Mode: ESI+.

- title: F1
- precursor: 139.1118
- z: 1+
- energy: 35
- 55.054 | 10 = C4H7+ (C5H8O lost)
- 69.034 | 100 = C4H5O+ (C5H10 lost)
- 78.997 | 10
- 83.050 | 12 = C5H7O+ (C4H8 lost)
- 84.960 | 62
- 93.070 | 11 = C7H9+ (C2H6O lost)
- 97.008 | 13
- 97.065 | 11 = C6H9O+ (C3H6 lost)
- 111.024 | 15
- 139.112 | 73 = C9H15O+ (precursor)
//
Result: Ion C9H15O+, likely [M+H]+ of C9H14O; structure open. Likely class: Organooxygen compounds. Confidence 0.84. Observed at 26 s.
Possible structures for C9H14O [M+H]+ (probability): Isophorone, CC1=CC(=O)CC(C)(C)C1: 0.49; 3,4,5-trimethylcyclohex-2-en-1-one, CC1=CC(=O)CC(C)C1C: 0.09; 3,5-dimethylcyclohept-2-en-1-one, CC1=CC(=O)CCC(C)C1: 0.05; 5-ethyl-3-methylcyclohex-2-en-1-one, CCC1CC(=O)C=C(C)C1: 0.05; something else: 0.32

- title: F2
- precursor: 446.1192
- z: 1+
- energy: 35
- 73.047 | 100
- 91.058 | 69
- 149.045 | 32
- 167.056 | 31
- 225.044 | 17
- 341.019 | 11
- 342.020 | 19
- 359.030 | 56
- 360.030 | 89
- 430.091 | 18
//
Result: Reads as siloxane background ion. Confidence 0.95. Observed at 28 s.

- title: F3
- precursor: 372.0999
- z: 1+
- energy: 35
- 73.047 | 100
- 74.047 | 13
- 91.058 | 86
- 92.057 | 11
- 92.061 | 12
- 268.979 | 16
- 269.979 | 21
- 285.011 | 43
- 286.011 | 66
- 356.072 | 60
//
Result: Reads as metal adduct ion. This scan alone may not settle the call. Confidence 0.91. Observed at 28 s.

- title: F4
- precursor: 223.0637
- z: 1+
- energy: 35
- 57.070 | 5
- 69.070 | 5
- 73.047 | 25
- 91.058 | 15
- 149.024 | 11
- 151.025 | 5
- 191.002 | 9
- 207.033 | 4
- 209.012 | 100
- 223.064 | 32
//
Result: Reads as metal adduct ion. Confidence 0.55. Observed at 28 s.

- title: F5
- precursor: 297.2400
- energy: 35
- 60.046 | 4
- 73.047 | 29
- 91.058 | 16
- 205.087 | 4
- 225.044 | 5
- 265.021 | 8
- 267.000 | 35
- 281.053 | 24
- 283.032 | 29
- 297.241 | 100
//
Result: Ion formula C16H34NaO3+; adduct and structure open. Another ion of the same compound would help confirm this. Some main peaks are unassigned, so the spectrum may be mixed. The spectrum may be mixed. Observed at 28 s.

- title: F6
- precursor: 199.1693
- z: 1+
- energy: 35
- 55.055 | 17 = C4H7+
- 57.070 | 4 = C4H9+
- 69.070 | 100 = C5H9+
- 71.049 | 5 = C4H7O+
- 74.097 | 9
- 83.086 | 6 = C6H11+
- 111.117 | 33 = C8H15+ (C4H8O2 lost)
- 168.975 | 5
- 174.985 | 5
- 184.970 | 7
//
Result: Ion C12H23O2+, likely [M+H]+ of C12H22O2; structure open. Confidence 0.87. Observed at 28 s.

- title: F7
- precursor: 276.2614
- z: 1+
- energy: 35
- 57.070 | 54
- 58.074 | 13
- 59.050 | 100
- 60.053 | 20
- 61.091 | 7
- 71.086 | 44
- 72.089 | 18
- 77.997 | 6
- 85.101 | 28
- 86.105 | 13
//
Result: Ion C16H35O3+, likely [M+H]+ of C16H34O3; structure open. The selected precursor is its M+1 isotope peak. Confidence 0.92. Observed at 29 s.

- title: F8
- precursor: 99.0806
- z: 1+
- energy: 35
- 55.054 | 20 = C4H7+ (C2H4O lost)
- 79.055 | 37
- 81.070 | 100 = C6H9+ (H2O lost)
- 99.081 | 22 = C6H11O+ (precursor)
//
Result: Ion C6H11O+, likely [M+H]+ of C6H10O; structure open. Confidence 0.78. Observed at 29 s.
Possible structures for C6H10O [M+H]+ (probability): Cyclohexanone, O=C1CCCCC1: 0.21; 3-methylcyclopentanone, CC1CCC(=O)C1: 0.08; 4-hexen-3-one, CC=CC(=O)CC: 0.07; something else: 0.64

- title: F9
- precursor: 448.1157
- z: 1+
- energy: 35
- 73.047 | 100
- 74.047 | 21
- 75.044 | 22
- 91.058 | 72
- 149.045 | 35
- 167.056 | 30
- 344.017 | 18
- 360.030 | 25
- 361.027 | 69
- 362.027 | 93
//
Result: Reads as metal adduct ion. Confidence 0.89. Observed at 29 s.

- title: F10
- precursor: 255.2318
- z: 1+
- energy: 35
- 55.054 | 47 = C4H7+
- 57.070 | 58 = C4H9+
- 69.070 | 100 = C5H9+
- 71.086 | 35 = C5H11+
- 81.070 | 60 = C6H9+
- 83.086 | 49 = C6H11+
- 88.941 | 27
- 107.086 | 32 = C8H11+
- 219.211 | 37 = C16H27+ (2 H2O lost)
- 239.759 | 27
//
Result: Ion formula C16H31O2+; adduct and structure open. This scan alone may not settle the call. Confidence 0.98. Observed at 29 s.

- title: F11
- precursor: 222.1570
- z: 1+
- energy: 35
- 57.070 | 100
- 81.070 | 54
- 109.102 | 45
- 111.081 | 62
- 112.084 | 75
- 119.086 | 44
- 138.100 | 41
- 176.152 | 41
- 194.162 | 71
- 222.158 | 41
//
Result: Ion formula C14H21O2+; adduct and structure open. The selected precursor is its M+1 isotope peak. Observed at 30 s.

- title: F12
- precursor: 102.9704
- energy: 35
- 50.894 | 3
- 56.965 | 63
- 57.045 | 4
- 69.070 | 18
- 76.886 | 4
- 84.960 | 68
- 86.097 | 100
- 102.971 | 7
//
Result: Reads as inorganic or metal-containing ion. Confidence 0.80. Observed at 30 s.

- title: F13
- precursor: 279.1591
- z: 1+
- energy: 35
- 57.070 | 15 = C4H9+
- 121.029 | 5 = C7H5O2+
- 149.024 | 100 = C8H5O3+
- 201.047 | 4
- 219.057 | 7
//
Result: [M+H]+ of C16H22O4; probably Dibutyl phthalate, CCCCOC(=O)c1ccccc1C(=O)OCCCC or a near isomer. Likely class: Benzene and substituted derivatives. Confidence 0.82. Observed at 30 s.
Possible structures for C16H22O4 [M+H]+ (probability): Dibutyl phthalate, CCCCOC(=O)c1ccccc1C(=O)OCCCC: 0.82; Diisobutyl phthalate, CC(C)COC(=O)c1ccccc1C(=O)OCC(C)C: 0.06; something else: 0.12

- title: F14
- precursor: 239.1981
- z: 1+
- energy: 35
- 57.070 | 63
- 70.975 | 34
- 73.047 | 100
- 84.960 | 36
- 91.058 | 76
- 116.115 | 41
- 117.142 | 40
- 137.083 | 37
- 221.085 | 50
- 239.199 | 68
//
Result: Reads as siloxane background ion. Confidence 0.95. Observed at 31 s.

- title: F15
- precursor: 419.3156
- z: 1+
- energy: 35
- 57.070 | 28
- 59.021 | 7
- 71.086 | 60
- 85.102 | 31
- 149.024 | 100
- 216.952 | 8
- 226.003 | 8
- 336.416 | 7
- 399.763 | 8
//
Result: Formula candidates: C26H43O4+ (score 0.84, explains 68%). The first would be C26H42O4 as [M+H]+. If C26H43O4+: peaks explained: 149.024 C8H5O3+, 85.102 C6H13+, 71.086 C5H11+, 57.070 C4H9+. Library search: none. Observed at 32 s.

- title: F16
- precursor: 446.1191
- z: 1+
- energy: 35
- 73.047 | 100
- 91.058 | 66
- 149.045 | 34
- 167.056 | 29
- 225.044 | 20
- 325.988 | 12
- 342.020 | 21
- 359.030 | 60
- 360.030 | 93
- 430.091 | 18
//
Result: Reads as siloxane background ion. Confidence 0.95. Observed at 33 s.

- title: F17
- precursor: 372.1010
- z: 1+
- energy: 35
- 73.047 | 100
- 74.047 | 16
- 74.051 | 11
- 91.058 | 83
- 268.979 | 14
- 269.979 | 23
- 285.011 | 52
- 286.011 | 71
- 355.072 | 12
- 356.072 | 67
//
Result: Reads as metal adduct ion. This scan alone may not settle the call. Confidence 0.91. Observed at 34 s.

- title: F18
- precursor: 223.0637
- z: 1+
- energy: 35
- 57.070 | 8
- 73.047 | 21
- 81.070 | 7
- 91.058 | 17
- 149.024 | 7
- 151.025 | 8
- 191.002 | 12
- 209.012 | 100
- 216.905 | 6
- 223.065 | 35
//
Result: Reads as metal adduct ion. Confidence 0.55. Observed at 34 s.

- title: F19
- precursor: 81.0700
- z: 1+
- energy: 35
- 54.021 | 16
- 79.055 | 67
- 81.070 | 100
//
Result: Ion formula C6H9+; adduct and structure open. This scan alone may not settle the call. Observed at 34 s.

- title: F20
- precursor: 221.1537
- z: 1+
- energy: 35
- 57.070 | 47 = C4H9+
- 72.081 | 100
- 81.070 | 21 = C6H9+
- 90.977 | 73
- 109.102 | 37 = C8H13+
- 111.081 | 46 = C7H11O+
- 121.065 | 24 = C8H9O+
- 137.097 | 35 = C9H13O+ (C5H8O lost)
- 175.149 | 23 = C13H19+ (CH2O2 lost)
- 193.160 | 41 = C13H21O+ (CO lost)
//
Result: Ion formula C14H21O2+; adduct and structure open. Confidence 1.00. Observed at 35 s.

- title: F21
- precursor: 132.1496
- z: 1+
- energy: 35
- 52.045 | 6
- 58.066 | 86 = C3H8N+ (C3H10N2 lost)
- 70.066 | 34 = C4H8N+ (C2H10N2 lost)
- 75.092 | 8 = C3H11N2+ (C3H7N lost)
- 79.001 | 7
- 86.097 | 11 = C5H12N+ (CH6N2 lost)
- 98.097 | 100
- 115.123 | 47 = C6H15N2+ (NH3 lost)
- 132.150 | 46 = C6H18N3+ (precursor)
//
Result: Ion formula C6H18N3+; adduct and structure open. Likely class: Organonitrogen compounds. Confidence 1.00. Observed at 35 s.

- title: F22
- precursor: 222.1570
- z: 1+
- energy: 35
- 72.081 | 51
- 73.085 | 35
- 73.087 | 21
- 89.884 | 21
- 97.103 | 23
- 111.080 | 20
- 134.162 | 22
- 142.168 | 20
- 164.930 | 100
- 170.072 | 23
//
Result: Tentative composition C14H21O2+. The selected precursor is its M+1 isotope peak. Observed at 36 s.

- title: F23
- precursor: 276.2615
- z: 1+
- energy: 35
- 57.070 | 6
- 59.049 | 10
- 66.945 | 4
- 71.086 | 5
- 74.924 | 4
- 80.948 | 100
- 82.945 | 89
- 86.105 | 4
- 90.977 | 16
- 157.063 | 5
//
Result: Ion formula C16H35O3+; adduct and structure open. The selected precursor is its M+1 isotope peak. Observed at 36 s.

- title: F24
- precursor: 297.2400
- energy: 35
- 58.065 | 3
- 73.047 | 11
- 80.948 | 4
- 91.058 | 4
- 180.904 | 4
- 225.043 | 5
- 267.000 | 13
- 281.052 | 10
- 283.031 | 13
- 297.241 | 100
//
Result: Ion formula C16H34NaO3+; adduct and structure open. Another ion of the same compound would help confirm this. Observed at 41 s.

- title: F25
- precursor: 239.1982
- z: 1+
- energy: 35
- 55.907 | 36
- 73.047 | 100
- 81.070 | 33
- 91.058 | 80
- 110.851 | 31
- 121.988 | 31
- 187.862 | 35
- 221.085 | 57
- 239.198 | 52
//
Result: Reads as siloxane background ion. This scan alone may not settle the call. Confidence 0.93. Observed at 42 s.

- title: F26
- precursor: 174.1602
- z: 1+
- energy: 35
- 58.065 | 11 = C3H8N+
- 72.045 | 7 = C3H6NO+
- 100.076 | 100 = C5H10NO+ (C3H10N2 lost)
- 156.150 | 8 = C8H18N3+ (H2O lost)
- 157.134 | 9 = C8H17N2O+ (NH3 lost)
- 174.161 | 23 = C8H20N3O+ (precursor)
//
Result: [M+H]+ of C8H19N3O; best candidate, uncertain: N-[3-(3-aminopropylamino)propyl]acetamide, CC(=O)NCCCNCCCN. Likely class: Carboxylic acids and derivatives. Confidence 0.65. Observed at 44 s.
Possible structures for C8H19N3O [M+H]+ (probability): N-[3-(3-aminopropylamino)propyl]acetamide, CC(=O)NCCCNCCCN: 0.65; something else: 0.35

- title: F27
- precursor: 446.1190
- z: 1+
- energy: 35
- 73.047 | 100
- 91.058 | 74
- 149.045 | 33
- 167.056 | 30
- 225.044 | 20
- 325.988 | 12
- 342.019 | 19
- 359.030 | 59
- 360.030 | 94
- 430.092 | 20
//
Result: Reads as siloxane background ion. Confidence 0.95. Observed at 45 s.

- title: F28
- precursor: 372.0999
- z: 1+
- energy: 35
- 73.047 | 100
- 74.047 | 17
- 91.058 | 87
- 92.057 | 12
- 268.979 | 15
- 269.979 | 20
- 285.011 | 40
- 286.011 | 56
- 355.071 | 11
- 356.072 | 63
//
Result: Reads as metal adduct ion. This scan alone may not settle the call. Confidence 0.90. Observed at 46 s.

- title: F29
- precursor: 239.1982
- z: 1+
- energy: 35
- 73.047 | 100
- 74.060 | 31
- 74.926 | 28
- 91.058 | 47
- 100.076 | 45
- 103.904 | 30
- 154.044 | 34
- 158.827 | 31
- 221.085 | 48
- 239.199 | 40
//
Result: Reads as siloxane background ion. This scan alone may not settle the call. Confidence 0.93. Observed at 47 s.

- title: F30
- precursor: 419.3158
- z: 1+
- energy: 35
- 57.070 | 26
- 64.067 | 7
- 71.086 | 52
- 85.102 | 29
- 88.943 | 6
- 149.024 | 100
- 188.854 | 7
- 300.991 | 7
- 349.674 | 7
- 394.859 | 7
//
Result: Formula candidates: C26H43O4+ (score 0.81, explains 64%). The first would be C26H42O4 as [M+H]+. If C26H43O4+: peaks explained: 149.024 C8H5O3+, 85.102 C6H13+, 71.086 C5H11+, 57.070 C4H9+. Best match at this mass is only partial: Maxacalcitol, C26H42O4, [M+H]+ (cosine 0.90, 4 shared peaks). Observed at 48 s.

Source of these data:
Source: Vibrio cholerae
Instrument: Thermo Fusion Orbitrap
This injection: strain: N16961 background; method: rp pos; material: bacterial cells; factor: mutanat; sample source: Bacterial origin
Dataset: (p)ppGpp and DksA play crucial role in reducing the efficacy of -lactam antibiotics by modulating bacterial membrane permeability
